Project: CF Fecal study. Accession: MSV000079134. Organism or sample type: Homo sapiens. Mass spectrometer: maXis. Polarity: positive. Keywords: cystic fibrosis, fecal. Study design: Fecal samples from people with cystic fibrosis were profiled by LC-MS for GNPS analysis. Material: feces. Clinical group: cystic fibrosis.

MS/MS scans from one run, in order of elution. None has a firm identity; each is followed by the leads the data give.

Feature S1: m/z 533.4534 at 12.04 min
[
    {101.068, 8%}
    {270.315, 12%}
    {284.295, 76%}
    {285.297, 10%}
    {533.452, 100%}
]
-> The ion is C32H62NaO4+. Another ion of the same compound would help confirm this.

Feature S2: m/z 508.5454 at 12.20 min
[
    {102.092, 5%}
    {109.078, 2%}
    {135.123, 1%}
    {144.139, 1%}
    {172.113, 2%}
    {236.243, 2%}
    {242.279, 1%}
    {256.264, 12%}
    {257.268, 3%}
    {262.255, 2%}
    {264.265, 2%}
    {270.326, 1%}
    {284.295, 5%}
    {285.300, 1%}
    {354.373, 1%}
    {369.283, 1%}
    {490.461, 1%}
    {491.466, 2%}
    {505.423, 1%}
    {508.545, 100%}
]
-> Assigned ions: 284.295 C18H38NO+, 256.264 C16H34NO+, 102.092 C5H12NO+. [M+H]+ of C34H69NO; a weak lead is N-octadecylhexadecanamide, CCCCCCCCCCCCCCCCCCNC(=O)CCCCCCCCCCCCCCC or something close to it. Confidence 0.52.
Structure candidates for C34H69NO [M+H]+, most likely first: N-octadecylhexadecanamide, CCCCCCCCCCCCCCCCCCNC(=O)CCCCCCCCCCCCCCC (39%) | N-hexadecyloctadecanamide, CCCCCCCCCCCCCCCCCC(=O)NCCCCCCCCCCCCCCCC (20%) | other (41%)

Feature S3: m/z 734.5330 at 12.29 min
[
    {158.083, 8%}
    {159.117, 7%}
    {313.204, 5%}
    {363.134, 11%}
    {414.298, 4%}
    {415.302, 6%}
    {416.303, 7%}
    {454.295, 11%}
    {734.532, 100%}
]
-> Fragment formulas: 454.295 C28H40NO4+, 159.117 C12H15+. Tentative composition C44H73NNaO6+. Confidence 0.57.
Structure candidates for C44H73NO6 [M+Na]+, most likely first: CCCCCC=CCC=CCCCCCCCC(=O)OC1CCC2(C)C(CCC3C2CC(O)C2(C)C(C(C)CCC(=O)NCC(=O)O)CCC32)C1 (38%) | other (62%)

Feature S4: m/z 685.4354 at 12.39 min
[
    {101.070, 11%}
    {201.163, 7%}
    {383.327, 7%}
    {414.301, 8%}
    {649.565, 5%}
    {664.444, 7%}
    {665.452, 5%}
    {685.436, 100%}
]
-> Tentative composition C42H63NaO4P+. Another ion of the same compound would help confirm this.

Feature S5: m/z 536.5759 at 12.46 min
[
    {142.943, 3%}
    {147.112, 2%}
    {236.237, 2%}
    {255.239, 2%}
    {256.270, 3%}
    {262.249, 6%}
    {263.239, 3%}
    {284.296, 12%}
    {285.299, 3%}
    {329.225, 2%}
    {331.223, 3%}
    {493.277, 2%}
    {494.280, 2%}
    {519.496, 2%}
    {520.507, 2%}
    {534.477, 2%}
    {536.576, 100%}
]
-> Fragments: 284.296 C18H38NO+, 236.237 C16H30N+. Tentative composition C36H74NO+.

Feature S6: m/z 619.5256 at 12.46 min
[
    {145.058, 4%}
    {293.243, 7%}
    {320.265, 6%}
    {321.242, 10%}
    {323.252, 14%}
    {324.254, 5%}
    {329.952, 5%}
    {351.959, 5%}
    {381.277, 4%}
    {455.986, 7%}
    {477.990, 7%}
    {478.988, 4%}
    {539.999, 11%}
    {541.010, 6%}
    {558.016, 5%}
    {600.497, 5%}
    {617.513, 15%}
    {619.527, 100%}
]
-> Tentative composition C39H71O5+. A better scan would help confirm this.

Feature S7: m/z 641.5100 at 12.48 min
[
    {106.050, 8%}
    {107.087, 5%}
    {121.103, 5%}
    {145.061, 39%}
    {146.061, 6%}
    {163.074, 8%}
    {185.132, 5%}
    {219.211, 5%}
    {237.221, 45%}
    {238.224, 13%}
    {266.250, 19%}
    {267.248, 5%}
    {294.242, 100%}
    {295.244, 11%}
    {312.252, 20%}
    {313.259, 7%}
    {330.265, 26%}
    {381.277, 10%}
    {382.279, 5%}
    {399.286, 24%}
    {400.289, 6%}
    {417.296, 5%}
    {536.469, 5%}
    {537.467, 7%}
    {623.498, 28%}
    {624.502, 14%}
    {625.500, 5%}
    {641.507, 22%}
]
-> Peaks explained: 294.242 C18H32NO2+, 237.221 C16H29O+. C36H69N2O7+; most likely C36H68N2O7 as [M+H]+. No structure assigned. Class: Carboxylic acids and derivatives. Confidence 0.99.
Structure candidates for C36H68N2O7 [M+H]+, most likely first: Topostin D (D640), CCCCCCCCCCCCCC(CC(=O)NCC(=O)NC(CO)C(=O)O)OC(=O)CCCCCCCCCCCC(C)C (14%) | CC(C)CCCCCCCCCCCC(=O)OC(CCCCCCCCCCC(C)C)CC(=O)NCC(=O)NC(CO)C(=O)O (14%) | NAGlySer 15:0/16:0, CCCCCCCCCCCCCCC(=O)OC(CCCCCCCC)CCCCCCC(=O)NCC(=O)NC(CO)C(=O)O (4%) | other (68%)

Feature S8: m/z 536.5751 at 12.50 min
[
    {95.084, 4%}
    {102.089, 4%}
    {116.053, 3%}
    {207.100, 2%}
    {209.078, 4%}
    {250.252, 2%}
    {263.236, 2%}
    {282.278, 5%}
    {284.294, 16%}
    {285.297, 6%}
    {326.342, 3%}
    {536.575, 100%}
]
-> Peaks explained: 326.342 C21H44NO+, 284.294 C18H38NO+, 282.278 C18H36NO+, 250.252 C17H32N+. [M+H]+ of C36H73NO; a weak lead is N-octadecyloctadecanamide, CCCCCCCCCCCCCCCCCCNC(=O)CCCCCCCCCCCCCCCCC or something close to it. Class: Fatty Acyls. Confidence 0.63.
Structure candidates for C36H73NO [M+H]+, most likely first: N-octadecyloctadecanamide, CCCCCCCCCCCCCCCCCCNC(=O)CCCCCCCCCCCCCCCCC (63%) | other (37%)

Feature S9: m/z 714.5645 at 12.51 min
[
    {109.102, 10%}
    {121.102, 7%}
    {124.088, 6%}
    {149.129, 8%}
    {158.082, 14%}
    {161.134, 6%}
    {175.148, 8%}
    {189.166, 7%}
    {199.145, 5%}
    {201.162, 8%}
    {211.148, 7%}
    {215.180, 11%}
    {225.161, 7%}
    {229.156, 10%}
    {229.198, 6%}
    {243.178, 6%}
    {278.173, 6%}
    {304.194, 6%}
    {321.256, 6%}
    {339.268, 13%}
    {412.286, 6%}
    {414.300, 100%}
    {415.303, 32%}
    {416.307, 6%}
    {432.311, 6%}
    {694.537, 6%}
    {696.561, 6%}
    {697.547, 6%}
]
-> Fragments: 414.300 C26H40NO3+, 158.082 C7H12NO3+. C44H76NO6+; most likely C44H75NO6 as [M+H]+. No structure assigned. Class: Steroids and steroid derivatives. Confidence 0.89.
Structure candidates for C44H75NO6 [M+H]+, most likely first: CCCCCCCCC=CCCCCCCCC(=O)OC1CCC2(C)C(CCC3C2CC(O)C2(C)C(C(C)CCC(=O)NCC(=O)O)CCC32)C1 (in silico) (14%) | other (86%)

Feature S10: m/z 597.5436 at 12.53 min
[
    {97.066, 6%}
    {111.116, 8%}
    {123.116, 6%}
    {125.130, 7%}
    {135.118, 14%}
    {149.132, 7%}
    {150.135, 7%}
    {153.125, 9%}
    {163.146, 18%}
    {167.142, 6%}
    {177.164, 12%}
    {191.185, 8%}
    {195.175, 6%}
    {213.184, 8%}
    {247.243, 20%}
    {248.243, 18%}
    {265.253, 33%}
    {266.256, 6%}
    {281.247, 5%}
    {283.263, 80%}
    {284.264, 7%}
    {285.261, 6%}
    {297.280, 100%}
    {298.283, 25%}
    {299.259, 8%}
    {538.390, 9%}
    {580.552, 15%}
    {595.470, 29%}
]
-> Candidate ion formulas, none certain: C37H73O5+ (score 0.60, explains 48%). Top candidate: [M+H]+ of C37H72O5. Assuming C37H73O5+: fragment formulas: 297.280 C19H37O2+, 283.263 C18H35O2+.

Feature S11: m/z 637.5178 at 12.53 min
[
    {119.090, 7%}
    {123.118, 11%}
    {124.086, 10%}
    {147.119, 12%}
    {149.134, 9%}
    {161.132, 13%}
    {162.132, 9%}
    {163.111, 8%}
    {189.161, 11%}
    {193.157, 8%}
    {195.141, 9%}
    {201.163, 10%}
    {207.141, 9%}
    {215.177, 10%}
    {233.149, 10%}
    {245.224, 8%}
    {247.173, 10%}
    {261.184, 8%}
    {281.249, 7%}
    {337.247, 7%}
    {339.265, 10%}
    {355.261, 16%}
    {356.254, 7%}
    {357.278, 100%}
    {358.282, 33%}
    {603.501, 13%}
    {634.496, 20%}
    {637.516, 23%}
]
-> Low-mass fragments fit 161.132 C12H17+.

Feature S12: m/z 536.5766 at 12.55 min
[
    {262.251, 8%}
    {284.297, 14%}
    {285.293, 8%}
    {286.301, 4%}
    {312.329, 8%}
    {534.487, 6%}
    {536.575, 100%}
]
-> Tentative composition C36H74NO+.

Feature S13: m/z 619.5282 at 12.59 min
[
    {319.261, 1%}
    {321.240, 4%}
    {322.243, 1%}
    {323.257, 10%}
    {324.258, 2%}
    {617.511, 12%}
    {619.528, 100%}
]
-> Fragment formulas: 321.240 C18H34NaO3+, 319.261 C19H36NaO2+. Tentative composition C37H72NaO5+. Confidence 0.53.

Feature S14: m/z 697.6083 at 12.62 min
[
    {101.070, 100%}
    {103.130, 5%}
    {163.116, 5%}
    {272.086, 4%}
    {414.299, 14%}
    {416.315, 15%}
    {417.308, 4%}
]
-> Candidate ion formulas, none certain: C41H81N2O6+ (score 0.11, explains 75%). Low-mass fragments fit 101.070 C4H9N2O+.

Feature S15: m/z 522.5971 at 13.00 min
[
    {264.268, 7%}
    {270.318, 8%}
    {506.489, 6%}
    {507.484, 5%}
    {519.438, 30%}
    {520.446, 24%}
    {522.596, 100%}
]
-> Tentative composition C36H76N+. A better scan would help confirm this.
